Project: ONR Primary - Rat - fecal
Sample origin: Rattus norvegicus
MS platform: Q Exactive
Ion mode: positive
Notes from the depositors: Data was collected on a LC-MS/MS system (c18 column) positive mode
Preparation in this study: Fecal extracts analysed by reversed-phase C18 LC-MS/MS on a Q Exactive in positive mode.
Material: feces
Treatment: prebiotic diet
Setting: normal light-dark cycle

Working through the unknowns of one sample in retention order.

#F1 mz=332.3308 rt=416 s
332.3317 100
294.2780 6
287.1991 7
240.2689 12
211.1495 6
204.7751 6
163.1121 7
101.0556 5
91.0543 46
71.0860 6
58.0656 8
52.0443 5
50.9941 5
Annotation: Likely formula C23H42N ([M]+, ion C23H42N+). Likely class: Benzene and substituted derivatives. (p = 0.81).
Ranked candidates for C23H42N [M]+: 30% Benzyl-dimethyl-tetradecylammonium, CCCCCCCCCCCCCC[N+](C)(C)Cc1ccccc1; 70% other
Peak assignments: 332.3317 C23H42N+ precursor; 240.2689 C16H34N+ loss of C7H8; 91.0543 C7H7+; 71.0860 C5H11+; 58.0656 C3H8N+

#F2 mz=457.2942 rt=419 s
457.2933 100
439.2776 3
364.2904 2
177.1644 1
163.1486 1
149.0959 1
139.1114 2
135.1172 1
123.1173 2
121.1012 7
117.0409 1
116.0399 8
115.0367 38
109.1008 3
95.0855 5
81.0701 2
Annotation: Tentative composition C28H41O5+. This scan alone may not settle the call.

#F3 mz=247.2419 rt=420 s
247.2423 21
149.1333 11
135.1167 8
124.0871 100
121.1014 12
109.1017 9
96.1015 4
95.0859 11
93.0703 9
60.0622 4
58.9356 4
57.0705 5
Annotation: The ion is C18H31+. This scan alone may not settle the call. Much of the strong signal is not assigned to this ion.

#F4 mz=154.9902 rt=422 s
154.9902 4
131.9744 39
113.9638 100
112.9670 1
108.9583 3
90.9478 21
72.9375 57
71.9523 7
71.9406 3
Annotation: Likely inorganic or metal-containing ion. (p = 0.80)

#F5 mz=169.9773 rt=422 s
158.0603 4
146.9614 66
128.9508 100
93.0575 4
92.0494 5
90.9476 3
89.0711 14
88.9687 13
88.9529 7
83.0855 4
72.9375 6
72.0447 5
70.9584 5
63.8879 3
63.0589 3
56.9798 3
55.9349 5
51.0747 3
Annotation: Likely inorganic or metal-containing ion. (p = 0.80)

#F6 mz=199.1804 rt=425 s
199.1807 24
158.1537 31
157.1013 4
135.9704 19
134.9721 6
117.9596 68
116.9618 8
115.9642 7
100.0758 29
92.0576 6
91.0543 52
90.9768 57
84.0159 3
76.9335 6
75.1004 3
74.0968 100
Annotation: Tentative composition C11H23N2O+. (p = 0.61).
Peak assignments: 199.1807 C11H23N2O+ precursor; 158.1537 C9H20NO+ loss of C2H3N; 100.0758 C5H10NO+ loss of C6H13N; 91.0543 C7H7+; 74.0968 C4H12N+

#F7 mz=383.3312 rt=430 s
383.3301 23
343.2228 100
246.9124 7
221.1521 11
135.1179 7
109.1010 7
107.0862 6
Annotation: Tentative composition C27H43O+. Another ion of the same compound would help confirm this. Much of the strong signal is not assigned to this ion.

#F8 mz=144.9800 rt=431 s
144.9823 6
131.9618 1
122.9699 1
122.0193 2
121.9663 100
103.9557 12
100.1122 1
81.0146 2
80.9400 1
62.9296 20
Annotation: Likely inorganic or metal-containing ion. This scan alone may not settle the call. (p = 0.78)

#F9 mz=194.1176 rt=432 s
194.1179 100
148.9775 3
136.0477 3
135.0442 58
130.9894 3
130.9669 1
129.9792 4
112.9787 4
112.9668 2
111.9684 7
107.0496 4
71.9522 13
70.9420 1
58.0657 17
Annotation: Likely formula C11H16NO2 ([M]+, ion C11H16NO2+). (p = 0.81).
Ranked candidates for C11H16NO2 [M]+: 48% (4-carboxyphenyl)methyl-trimethylazanium, C[N+](C)(C)Cc1ccc(C(=O)O)cc1; 3% (3-carboxyphenyl)methyl-trimethylazanium, C[N+](C)(C)Cc1cccc(C(=O)O)c1; 49% other
Peak assignments: 194.1179 C11H16NO2+ precursor; 135.0442 C8H7O2+ loss of C3H9N; 107.0496 C7H7O+ loss of C4H9NO; 58.0657 C3H8N+

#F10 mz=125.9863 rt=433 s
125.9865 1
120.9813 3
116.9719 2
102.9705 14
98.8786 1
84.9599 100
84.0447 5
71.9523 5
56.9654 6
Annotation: Likely calcium adduct ion: CaC3H4NO2+. (p = 0.65)

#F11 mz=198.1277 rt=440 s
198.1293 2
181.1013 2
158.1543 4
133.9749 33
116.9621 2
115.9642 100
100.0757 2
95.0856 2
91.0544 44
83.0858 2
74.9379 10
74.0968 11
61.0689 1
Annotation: The ion is C14H16N+. Much of the strong signal is not assigned to this ion.

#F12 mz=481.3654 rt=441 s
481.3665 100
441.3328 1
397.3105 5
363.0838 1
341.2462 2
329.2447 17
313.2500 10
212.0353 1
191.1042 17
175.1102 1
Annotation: Tentative composition C30H50NaO3+. (p = 0.71).
Peak assignments: 481.3665 C30H50NaO3+ precursor; 441.3328 C27H46NaO3+ loss of C3H4; 397.3105 C27H41O2+ loss of C3H9NaO; 341.2462 C21H34NaO2+; 329.2447 C20H34NaO2+; 313.2500 C20H34NaO+; 191.1042 C10H16NaO2+; 175.1102 C10H16NaO+

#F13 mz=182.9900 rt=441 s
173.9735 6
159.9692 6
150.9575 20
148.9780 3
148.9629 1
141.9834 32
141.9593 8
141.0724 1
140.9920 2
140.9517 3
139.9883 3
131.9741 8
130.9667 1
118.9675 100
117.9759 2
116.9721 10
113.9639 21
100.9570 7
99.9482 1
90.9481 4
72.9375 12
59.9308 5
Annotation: Likely inorganic or metal-containing ion. (p = 0.80)

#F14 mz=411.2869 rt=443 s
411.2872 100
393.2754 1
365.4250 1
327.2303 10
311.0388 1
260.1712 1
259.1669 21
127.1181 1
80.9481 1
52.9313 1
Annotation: Tentative composition C25H40NaO3+. This scan alone may not settle the call. (p = 0.79).
Peak assignments: 411.2872 C25H40NaO3+ precursor; 393.2754 C25H38NaO2+ loss of H2O; 327.2303 C20H32NaO2+ loss of C5H8O; 259.1669 C15H24NaO2+

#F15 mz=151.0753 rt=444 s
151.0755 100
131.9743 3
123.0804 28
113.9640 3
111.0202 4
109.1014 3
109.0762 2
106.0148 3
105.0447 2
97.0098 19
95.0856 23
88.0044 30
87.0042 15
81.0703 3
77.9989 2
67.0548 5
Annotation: The ion is C9H11O2+. This scan alone may not settle the call.
